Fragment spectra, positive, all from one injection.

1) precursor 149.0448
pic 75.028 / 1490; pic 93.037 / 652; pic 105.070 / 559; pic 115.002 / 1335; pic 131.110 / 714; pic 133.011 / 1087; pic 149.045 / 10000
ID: Ion formula probably C5H9O5+. This scan alone may not settle the call. Eluted at 139 s.

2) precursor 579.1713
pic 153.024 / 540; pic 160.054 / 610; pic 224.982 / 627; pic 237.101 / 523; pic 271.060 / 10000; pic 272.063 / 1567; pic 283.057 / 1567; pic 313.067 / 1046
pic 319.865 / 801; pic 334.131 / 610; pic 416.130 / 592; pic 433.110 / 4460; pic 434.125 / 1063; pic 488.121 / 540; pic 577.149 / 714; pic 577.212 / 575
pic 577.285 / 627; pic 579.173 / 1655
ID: Ion C27H31O14+, likely [M+H]+ of C27H30O14; structure open. Confidence 0.80. Eluted at 140 s.
Peak assignments: m/z 579.173 precursor | m/z 433.110 C21H21O10+ | m/z 283.057 C16H11O5+ | m/z 271.060 C15H11O5+

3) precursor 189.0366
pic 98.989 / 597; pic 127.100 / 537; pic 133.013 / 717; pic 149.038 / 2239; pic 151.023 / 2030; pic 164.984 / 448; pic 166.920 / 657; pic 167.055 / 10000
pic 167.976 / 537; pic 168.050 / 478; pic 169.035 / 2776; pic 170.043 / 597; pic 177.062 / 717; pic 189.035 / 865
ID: Likely siloxane background ion. Confidence 0.95. Eluted at 140 s.

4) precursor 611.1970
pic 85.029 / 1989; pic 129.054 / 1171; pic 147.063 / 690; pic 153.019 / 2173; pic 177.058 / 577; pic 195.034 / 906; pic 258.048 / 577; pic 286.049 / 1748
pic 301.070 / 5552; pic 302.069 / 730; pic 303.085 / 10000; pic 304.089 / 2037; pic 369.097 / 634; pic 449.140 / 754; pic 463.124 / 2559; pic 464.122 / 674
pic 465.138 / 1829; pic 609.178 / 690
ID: [M+H]+ of C28H34O15; a weak lead is Hesperidin, COc1ccc(C2CC(=O)c3c(O)cc(OC4OC(COC5OC(C)C(O)C(O)C5O)C(O)C(O)C4O)cc3O2)cc1O or something close to it. Class: Flavonoids. Confidence 0.64. Eluted at 142 s.
Structure candidates for C28H34O15 [M+H]+, most likely first: 64% Hesperidin, COc1ccc(C2CC(=O)c3c(O)cc(OC4OC(COC5OC(C)C(O)C(O)C5O)C(O)C(O)C4O)cc3O2)cc1O | 4% Clematin, COc1cc(C2CC(=O)c3c(O)cc(OC4OC(COC5OC(C)C(O)C(O)C5O)C(O)C(O)C4O)cc3O2)ccc1O | 4% Neohesperidin, COc1ccc(C2CC(=O)c3c(O)cc(OC4OC(CO)C(O)C(O)C4OC4OC(C)C(O)C(O)C4O)cc3O2)cc1O | 3% COc1ccc(C=CC(=O)c2c(O)cc(OC3OC(CO)C(O)C(O)C3OC3OC(C)C(O)C(O)C3O)cc2O)cc1O | 25% something else
Peak assignments: m/z 465.138 C22H25O11+ | m/z 463.124 C22H23O11+ | m/z 449.140 C22H25O10+ | m/z 369.097 C20H17O7+ | m/z 303.085 C16H15O6+ | m/z 301.070 C16H13O6+ | m/z 147.063 C6H11O4+ | m/z 129.054 C6H9O3+ | m/z 85.029 C4H5O2+

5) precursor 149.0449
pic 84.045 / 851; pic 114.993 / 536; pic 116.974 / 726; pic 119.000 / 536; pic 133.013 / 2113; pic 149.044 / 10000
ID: Ion formula probably C5H9O5+. This scan alone may not settle the call. Eluted at 142 s.

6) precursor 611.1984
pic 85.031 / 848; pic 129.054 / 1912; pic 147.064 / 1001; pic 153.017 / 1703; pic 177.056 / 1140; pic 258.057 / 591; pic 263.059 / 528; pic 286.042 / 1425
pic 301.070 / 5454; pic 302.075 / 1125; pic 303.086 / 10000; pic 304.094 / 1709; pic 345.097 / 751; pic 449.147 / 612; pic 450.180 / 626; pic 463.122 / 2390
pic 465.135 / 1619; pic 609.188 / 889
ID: [M+H]+ of C28H34O15; a weak lead is Hesperidin, COc1ccc(C2CC(=O)c3c(O)cc(OC4OC(COC5OC(C)C(O)C(O)C5O)C(O)C(O)C4O)cc3O2)cc1O or something close to it. Class: Flavonoids. Confidence 0.64. Eluted at 143 s.
Structure candidates for C28H34O15 [M+H]+, most likely first: 64% Hesperidin, COc1ccc(C2CC(=O)c3c(O)cc(OC4OC(COC5OC(C)C(O)C(O)C5O)C(O)C(O)C4O)cc3O2)cc1O | 4% Clematin, COc1cc(C2CC(=O)c3c(O)cc(OC4OC(COC5OC(C)C(O)C(O)C5O)C(O)C(O)C4O)cc3O2)ccc1O | 4% Neohesperidin, COc1ccc(C2CC(=O)c3c(O)cc(OC4OC(CO)C(O)C(O)C4OC4OC(C)C(O)C(O)C4O)cc3O2)cc1O | 3% COc1ccc(C=CC(=O)c2c(O)cc(OC3OC(CO)C(O)C(O)C3OC3OC(C)C(O)C(O)C3O)cc2O)cc1O | 25% something else
Peak assignments: m/z 465.135 C22H25O11+ | m/z 463.122 C22H23O11+ | m/z 345.097 C18H17O7+ | m/z 303.086 C16H15O6+ | m/z 301.070 C16H13O6+ | m/z 263.059 C6H15O11+ | m/z 153.017 C7H5O4+ | m/z 147.064 C6H11O4+ | m/z 129.054 C6H9O3+

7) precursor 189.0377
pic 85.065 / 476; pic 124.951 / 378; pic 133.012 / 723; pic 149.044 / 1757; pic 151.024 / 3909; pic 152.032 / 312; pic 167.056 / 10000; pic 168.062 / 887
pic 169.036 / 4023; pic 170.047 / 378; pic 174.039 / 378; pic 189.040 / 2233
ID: Likely siloxane background ion. Confidence 0.95. Eluted at 143 s.

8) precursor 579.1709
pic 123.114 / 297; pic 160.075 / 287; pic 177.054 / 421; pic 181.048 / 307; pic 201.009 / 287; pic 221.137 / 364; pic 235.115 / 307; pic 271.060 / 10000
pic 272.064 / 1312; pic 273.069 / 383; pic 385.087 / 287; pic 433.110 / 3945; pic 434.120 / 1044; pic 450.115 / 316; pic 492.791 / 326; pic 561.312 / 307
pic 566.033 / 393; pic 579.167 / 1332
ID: [M+H]+ of C27H30O14; a weak lead is Isorhoifolin, CC1OC(OCC2OC(Oc3cc(O)c4c(=O)cc(-c5ccc(O)cc5)oc4c3)C(O)C(O)C2O)C(O)C(O)C1O or something close to it. Confidence 0.65. Eluted at 144 s.
Structure candidates for C27H30O14 [M+H]+, most likely first: 65% Isorhoifolin, CC1OC(OCC2OC(Oc3cc(O)c4c(=O)cc(-c5ccc(O)cc5)oc4c3)C(O)C(O)C2O)C(O)C(O)C1O | 35% something else
Peak assignments: m/z 579.167 precursor | m/z 433.110 C21H21O10+ | m/z 271.060 C15H11O5+ | m/z 177.054 C10H9O3+

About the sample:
Sample origin: Citrus sinensis
MS platform: maXis 4G
Study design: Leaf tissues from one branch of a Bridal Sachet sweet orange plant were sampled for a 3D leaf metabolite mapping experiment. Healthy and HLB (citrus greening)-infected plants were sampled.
Extract: ethanol (100%)
Material: leaf
Title: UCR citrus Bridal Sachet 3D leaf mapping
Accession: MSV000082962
